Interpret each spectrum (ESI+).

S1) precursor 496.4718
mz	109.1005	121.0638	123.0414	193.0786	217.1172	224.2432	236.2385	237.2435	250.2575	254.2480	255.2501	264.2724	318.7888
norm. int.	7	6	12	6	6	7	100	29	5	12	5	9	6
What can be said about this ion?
Best ion formula, uncertain: C31H62NO3+. This scan alone may not settle the call. Elutes at 14.8 min.

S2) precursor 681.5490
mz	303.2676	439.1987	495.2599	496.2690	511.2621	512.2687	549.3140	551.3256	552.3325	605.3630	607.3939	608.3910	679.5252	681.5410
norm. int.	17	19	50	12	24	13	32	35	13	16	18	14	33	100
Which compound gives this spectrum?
No confident match or formula. Elutes at 16.0 min.

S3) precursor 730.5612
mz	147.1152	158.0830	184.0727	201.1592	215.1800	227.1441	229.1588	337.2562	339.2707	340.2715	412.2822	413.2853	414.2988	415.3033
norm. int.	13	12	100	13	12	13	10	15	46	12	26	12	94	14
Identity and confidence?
Unassigned. Elutes at 14.3 min.

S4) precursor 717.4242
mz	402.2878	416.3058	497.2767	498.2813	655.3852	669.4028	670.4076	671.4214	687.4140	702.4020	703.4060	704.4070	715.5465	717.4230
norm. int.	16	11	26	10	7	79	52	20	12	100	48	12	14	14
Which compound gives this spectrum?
Precursor loses CH2O to 687.4140, CH2O2 to 671.4214. Elutes at 15.6 min.

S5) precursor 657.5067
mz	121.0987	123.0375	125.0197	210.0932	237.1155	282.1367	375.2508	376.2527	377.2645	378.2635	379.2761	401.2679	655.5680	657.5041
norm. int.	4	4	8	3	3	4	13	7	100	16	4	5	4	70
ann	-	-	-	-	-	-	-	-	C21H38NaO4+	-	-	-	-	precursor
Annotation?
Best ion formula, uncertain: C39H70NaO6+. Elutes at 16.8 min.

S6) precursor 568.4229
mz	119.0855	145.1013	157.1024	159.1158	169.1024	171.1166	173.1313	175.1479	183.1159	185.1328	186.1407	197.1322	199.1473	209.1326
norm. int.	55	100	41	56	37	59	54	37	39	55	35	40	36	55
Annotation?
Best ion formula, uncertain: C40H55O2+. What was isolated is the M+1 isotope of that ion. Elutes at 14.4 min.

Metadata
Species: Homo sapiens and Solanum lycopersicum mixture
Acquired on: maXis
Extract: 70/30 methanol/water, SPE Oasis HLB
Serum percent: 0
Material: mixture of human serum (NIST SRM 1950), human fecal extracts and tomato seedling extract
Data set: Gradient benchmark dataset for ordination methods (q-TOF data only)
